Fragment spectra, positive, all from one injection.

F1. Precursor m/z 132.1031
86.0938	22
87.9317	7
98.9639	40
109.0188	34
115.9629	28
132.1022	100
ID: Ion formula probably C6H14NO2+. tR 8.1 min.

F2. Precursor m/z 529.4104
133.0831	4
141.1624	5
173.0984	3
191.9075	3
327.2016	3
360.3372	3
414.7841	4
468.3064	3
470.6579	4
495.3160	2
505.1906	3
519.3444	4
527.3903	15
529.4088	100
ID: Composition C28H58NaO7+; not identified further. This ion alone may not settle the call. tR 8.0 min.

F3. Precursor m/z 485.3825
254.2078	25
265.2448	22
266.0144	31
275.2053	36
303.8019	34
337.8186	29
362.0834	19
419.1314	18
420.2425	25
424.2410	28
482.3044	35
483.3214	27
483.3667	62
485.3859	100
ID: Ion formula probably C26H54NaO6+. This ion alone may not settle the call. Much of the strong signal is not assigned to this ion. tR 8.0 min.

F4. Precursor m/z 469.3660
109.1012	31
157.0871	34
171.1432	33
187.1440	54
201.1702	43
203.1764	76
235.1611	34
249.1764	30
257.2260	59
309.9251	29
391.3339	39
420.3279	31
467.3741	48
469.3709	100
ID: Ion formula probably C31H49O3+. This scan alone may not settle the call. Much of the strong signal is not assigned to this ion. tR 8.0 min.

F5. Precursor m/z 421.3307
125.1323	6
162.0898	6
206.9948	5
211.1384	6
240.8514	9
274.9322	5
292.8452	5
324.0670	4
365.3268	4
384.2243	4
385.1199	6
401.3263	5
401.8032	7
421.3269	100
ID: Ion formula probably C24H46NaO4+. This ion alone may not settle the call. tR 8.3 min.

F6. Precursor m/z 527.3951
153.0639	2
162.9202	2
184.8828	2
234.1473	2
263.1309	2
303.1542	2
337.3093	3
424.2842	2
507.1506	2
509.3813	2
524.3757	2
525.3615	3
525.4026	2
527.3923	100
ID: Composition C28H56NaO7+; not identified further. This ion alone may not settle the call. tR 8.2 min.

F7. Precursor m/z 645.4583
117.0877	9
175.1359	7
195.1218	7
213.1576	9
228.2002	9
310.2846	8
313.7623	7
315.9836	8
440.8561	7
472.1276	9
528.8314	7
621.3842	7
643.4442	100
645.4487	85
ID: Ion formula probably C33H66NaO10+. This ion alone may not settle the call. tR 7.9 min.

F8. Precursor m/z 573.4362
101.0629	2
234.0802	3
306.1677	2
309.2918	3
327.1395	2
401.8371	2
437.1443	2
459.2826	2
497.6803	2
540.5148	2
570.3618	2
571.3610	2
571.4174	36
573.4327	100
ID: Ion formula probably C30H62NaO8+. This ion alone may not settle the call. tR 8.0 min.

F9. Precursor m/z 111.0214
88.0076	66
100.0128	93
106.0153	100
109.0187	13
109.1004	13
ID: Ion formula probably C2H8O3P+. This scan alone may not settle the call. Much of the strong signal is not assigned to this ion. tR 8.3 min.

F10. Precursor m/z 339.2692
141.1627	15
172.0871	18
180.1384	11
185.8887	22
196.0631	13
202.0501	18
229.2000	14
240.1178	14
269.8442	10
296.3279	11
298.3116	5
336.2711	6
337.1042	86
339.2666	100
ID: Ion formula probably C22H36NaO+. This ion alone may not settle the call. Much of the strong signal is not assigned to this ion. tR 8.3 min.

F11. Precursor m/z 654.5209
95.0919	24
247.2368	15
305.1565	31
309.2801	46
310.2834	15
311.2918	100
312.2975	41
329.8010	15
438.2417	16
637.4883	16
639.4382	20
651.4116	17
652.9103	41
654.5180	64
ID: Ion formula probably C34H72NO10+. This scan alone may not settle the call. Much of the strong signal is not assigned to this ion. tR 8.1 min.

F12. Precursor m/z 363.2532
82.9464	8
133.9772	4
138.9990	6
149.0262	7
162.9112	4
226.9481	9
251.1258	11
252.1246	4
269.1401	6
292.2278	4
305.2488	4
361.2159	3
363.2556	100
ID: Composition C22H35O4+; not identified further. This scan alone may not settle the call. tR 8.0 min.

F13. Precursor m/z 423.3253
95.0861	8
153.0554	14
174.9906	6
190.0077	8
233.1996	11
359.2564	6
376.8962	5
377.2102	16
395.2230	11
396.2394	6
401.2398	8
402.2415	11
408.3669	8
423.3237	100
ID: Ion formula probably C27H44NaO2+. This ion alone may not settle the call. tR 8.2 min.

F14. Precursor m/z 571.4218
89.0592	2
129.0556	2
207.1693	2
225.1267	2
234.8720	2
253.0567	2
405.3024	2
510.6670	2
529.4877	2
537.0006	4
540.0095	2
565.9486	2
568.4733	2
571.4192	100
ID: Ion formula probably C30H60NaO8+. This ion alone may not settle the call. tR 8.1 min.

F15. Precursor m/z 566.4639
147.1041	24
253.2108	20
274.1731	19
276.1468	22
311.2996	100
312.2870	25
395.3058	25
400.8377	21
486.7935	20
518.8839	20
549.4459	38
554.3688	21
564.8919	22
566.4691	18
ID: Composition C30H64NO8+; not identified further. This scan alone may not settle the call. Much of the strong signal is not assigned to this ion. tR 8.2 min.

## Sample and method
Species: Homo sapiens
Instrument: maXis
Preparation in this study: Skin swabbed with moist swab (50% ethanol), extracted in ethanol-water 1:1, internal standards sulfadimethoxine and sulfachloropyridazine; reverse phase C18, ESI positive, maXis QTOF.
Run details: clinical group: healthy; material: facial skin swab; method: C18 reverse phase, ESI positive, maXis; extract: ethanol-water 1:1
Dataset: Shiseido skin samples
